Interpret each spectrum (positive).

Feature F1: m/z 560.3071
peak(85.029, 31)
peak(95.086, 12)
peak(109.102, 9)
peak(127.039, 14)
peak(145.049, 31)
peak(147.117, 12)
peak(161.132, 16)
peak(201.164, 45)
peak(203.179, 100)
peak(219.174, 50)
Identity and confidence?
Main product ions: 219.174 C15H23O+, 203.179 C15H23+, 201.164 C15H21+. Ion C27H46NO11+, likely [M+NH4]+ of C27H42O11; structure open. tR 367 s.

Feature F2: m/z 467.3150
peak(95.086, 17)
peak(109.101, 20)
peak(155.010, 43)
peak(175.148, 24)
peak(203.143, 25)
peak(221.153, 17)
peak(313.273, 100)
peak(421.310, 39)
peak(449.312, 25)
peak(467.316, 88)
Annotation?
Losses from the precursor: CH2O2 to 421.310. Fragments: 421.310 C29H41O2+, 313.273 C19H37O3+. Best ion formula, uncertain: C30H43O4+. tR 437 s.

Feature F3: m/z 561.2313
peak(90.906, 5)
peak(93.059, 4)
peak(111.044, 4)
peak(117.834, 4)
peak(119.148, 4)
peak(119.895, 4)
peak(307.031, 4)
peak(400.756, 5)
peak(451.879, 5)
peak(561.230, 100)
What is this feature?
Best ion formula, uncertain: C27H38NaO11+. This scan alone may not settle the call. tR 383 s.

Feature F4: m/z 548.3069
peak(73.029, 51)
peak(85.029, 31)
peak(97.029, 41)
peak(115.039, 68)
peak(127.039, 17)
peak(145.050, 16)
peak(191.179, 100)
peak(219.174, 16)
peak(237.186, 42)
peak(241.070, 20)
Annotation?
Peaks explained: 237.186 C15H25O2+, 191.179 C14H23+, 115.039 C5H7O3+, 97.029 C5H5O2+, 85.029 C4H5O2+, 73.029 C3H5O2+. Best ion formula, uncertain: C26H46NO11+. tR 380 s.

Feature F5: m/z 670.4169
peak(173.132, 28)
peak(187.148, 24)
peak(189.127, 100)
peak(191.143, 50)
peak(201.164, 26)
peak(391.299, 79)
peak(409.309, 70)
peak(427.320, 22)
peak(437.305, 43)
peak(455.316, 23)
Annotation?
Main product ions: 427.320 C28H43O3+, 201.164 C15H21+, 191.143 C13H19O+, 189.127 C13H17O+, 187.148 C14H19+, 173.132 C13H17+. Tentatively CC1(C)CCC2(C(=O)OC3OC(CO)C(O)C(O)C3O)CCC3(C)C(=CCC4C5(C)CC(O)C(O)C(C)(O)C5CCC43C)C2C1O or a related isomer (C35H56O11, [M+NH4]+). Class: Prenol lipids. tR 343 s.
Candidates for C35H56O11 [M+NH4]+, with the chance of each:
  CC1(C)CCC2(C(=O)OC3OC(CO)C(O)C(O)C3O)CCC3(C)C(=CCC4C5(C)CC(O)C(O)C(C)(O)C5CCC43C)C2C1O 0.10
  CC1CCC2(C(=O)OC3OC(CO)C(O)C(O)C3O)CCC3(C)C(=CCC4C5(C)CC(O)C(O)C(C)(CO)C5CCC43C)C2C1O 0.07
  something else 0.83

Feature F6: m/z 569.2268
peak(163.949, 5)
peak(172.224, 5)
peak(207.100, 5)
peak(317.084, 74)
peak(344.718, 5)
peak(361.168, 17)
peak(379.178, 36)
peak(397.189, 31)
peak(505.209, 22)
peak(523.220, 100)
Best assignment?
Losses from the precursor: CH2O2 to 523.220. Ranked ion formulas (unconfirmed): C25H37N4O9S+, score 0.10. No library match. tR 347 s.

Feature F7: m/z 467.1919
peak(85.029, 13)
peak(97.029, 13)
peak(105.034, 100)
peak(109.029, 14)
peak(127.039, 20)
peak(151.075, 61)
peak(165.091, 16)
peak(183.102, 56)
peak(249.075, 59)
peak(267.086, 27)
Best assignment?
Ion C23H31O10+, likely [M+H]+ of C23H30O10; structure open. Class: Prenol lipids. tR 342 s.

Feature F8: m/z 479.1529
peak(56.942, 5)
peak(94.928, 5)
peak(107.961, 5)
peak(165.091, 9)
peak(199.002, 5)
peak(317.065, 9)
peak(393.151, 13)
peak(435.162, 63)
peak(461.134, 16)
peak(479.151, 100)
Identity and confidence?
Losses from the precursor: CO2 to 435.162. Best ion formula, uncertain: C21H28NaO11+. tR 344 s.

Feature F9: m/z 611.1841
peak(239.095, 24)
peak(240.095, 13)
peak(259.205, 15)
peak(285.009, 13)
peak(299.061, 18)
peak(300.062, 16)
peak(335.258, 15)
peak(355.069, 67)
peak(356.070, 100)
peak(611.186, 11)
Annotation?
No confident formula. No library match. tR 494 s.

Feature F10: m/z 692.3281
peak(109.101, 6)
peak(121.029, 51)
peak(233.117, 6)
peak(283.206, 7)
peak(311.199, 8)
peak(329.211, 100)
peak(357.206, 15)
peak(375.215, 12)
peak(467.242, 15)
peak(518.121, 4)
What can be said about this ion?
Ranked ion formulas (unconfirmed): C35H50NO13+, score 0.57. If right, neutral C35H46O13, [M+NH4]+. If C35H50NO13+: assigned ions: 467.242 C28H35O6+, 329.211 C21H29O3+, 121.029 C7H5O2+. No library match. tR 369 s.

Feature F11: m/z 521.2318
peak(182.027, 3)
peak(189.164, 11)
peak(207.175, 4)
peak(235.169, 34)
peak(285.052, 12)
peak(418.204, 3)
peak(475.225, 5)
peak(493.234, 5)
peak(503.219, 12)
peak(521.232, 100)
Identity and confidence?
Losses from the precursor: CH2O2 to 475.225. Ranked ion formulas (unconfirmed): C26H37N2O7S+, score 0.63; C24H38N2NaO7S+, score 0.16. If right, neutral C26H36N2O7S, [M+H]+. If C26H37N2O7S+: fragment formulas: 503.219 C26H35N2O6S+, 475.225 C25H35N2O5S+, 285.052 C14H9N2O5+, 235.169 C15H23O2+, 207.175 C14H23O+, 189.164 C14H21+. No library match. tR 416 s.

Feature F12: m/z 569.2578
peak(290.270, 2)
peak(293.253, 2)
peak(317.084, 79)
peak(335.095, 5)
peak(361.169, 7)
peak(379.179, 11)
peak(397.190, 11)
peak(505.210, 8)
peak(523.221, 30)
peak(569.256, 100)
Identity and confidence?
Composition C26H42NaO12+; not identified further. This scan alone may not settle the call. tR 346 s.

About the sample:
Organism or sample type: Paeonia
Mass spectrometer: Orbitrap Fusion
Material: stem
Setting: botanical garden, adult live plants
Title: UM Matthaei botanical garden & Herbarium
Tags: Plant peptides
